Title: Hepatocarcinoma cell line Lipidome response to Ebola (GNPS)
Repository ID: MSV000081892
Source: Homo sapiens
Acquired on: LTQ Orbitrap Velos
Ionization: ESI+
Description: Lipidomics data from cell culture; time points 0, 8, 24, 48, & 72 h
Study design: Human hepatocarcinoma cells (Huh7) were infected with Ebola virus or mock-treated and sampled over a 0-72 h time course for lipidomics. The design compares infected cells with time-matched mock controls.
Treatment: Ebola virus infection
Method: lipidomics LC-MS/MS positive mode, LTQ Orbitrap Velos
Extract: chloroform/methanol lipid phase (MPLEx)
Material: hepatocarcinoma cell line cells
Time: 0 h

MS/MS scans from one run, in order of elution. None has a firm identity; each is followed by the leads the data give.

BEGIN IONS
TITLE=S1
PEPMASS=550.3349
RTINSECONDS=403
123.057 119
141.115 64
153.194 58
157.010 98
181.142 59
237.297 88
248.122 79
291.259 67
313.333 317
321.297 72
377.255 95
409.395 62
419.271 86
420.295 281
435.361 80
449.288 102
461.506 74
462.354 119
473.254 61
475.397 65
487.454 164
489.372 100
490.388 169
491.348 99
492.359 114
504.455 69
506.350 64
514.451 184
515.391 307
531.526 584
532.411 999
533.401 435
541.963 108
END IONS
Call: Best ion formula, uncertain: C28H49NNaO8+. This ion alone may not settle the call.

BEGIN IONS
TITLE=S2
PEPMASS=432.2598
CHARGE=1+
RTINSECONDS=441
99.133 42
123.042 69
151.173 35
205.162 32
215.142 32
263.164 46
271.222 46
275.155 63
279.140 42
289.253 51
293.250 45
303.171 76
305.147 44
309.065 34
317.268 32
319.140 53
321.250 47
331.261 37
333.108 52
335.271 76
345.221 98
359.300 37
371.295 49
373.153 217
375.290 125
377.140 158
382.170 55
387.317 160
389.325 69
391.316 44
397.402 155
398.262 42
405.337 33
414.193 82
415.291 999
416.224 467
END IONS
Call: Best ion formula, uncertain: C21H38NO8+. A better scan would help confirm this. Much of the strong signal is not assigned to this ion.

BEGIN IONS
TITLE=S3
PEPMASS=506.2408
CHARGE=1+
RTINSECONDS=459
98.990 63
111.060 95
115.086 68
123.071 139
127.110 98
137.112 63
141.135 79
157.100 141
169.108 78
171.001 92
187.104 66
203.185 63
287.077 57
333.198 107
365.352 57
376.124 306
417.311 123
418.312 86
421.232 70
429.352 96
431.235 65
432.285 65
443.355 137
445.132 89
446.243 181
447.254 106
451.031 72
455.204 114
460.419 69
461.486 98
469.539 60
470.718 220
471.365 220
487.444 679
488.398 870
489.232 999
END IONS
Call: Low-mass fragments fit 169.108 C7H13N4O+, 157.100 C12H13+, 115.086 C5H11N2O+.

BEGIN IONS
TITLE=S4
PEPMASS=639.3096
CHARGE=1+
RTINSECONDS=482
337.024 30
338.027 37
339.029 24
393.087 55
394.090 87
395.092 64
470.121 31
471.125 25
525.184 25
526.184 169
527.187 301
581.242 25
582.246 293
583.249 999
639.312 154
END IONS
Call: Ranked ion formulas (unconfirmed): C31H47N2O12+ 0.08. Precursor loses C4H8 to 583.249.

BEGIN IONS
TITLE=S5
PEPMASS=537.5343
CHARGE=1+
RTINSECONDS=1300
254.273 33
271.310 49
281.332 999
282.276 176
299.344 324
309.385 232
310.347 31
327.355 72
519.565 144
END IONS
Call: Ion formula C34H69N2O2+; adduct and structure open. A better scan would help confirm this. Much of the strong signal is not assigned to this ion.

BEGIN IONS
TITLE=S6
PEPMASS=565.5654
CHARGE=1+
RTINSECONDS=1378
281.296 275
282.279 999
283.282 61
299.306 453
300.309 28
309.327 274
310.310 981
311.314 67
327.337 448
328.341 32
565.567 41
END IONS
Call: Likely N-[2-(hexadecanoylamino)ethyl]octadecanamide, CCCCCCCCCCCCCCCCCC(=O)NCCNC(=O)CCCCCCCCCCCCCCC or a close isomer (C36H72N2O2, [M+H]+). Estimated probability 0.73.
Possible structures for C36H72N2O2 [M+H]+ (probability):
- N-[2-(hexadecanoylamino)ethyl]octadecanamide, CCCCCCCCCCCCCCCCCC(=O)NCCNC(=O)CCCCCCCCCCCCCCC: 73%
- other: 27%
Annotated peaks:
- 281.296: C18H37N2+
- 282.279: C18H36NO+
- 299.306: C18H39N2O+
- 309.327: C20H41N2+
- 310.310: C20H40NO+
- 327.337: C20H43N2O+
- 565.567: C36H73N2O2+ (precursor)

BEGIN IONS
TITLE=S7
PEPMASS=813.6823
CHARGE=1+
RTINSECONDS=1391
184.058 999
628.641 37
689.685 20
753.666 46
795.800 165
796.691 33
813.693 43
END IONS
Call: Best ion formula, uncertain: C47H94N2O6P+. This ion alone may not settle the call. Much of the strong signal is not assigned to this ion.

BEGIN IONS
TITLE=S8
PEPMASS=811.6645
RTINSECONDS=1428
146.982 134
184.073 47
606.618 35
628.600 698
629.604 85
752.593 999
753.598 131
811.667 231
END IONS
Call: Probably SM 40:0;O2, C45H93N2O6P, as [M+Na]+. Estimated probability 0.76.
Annotated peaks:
- 146.982: C2H5NaO4P+
- 752.593: C42H84NNaO6P+
- 811.667: C45H93N2NaO6P+ (precursor)

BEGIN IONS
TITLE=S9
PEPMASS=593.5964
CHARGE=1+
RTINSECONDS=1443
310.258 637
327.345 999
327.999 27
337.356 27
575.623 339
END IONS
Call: Ion formula C38H77N2O2+; adduct and structure open. A better scan would help confirm this. Much of the strong signal is not assigned to this ion.

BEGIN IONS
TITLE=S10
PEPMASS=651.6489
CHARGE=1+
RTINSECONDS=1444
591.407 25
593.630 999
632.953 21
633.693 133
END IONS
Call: Reads as inorganic or metal-containing ion. Estimated probability 0.80.

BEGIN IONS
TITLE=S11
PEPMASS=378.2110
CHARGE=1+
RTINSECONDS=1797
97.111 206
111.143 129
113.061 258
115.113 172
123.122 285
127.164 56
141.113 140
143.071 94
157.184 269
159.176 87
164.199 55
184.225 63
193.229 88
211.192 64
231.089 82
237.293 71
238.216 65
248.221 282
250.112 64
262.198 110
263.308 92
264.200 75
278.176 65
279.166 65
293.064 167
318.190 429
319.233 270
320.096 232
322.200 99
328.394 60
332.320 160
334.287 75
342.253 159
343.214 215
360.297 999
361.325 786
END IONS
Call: Precursor loses C2H4O2 to 318.190. Low-mass fragments fit 141.113 C6H13N4+.
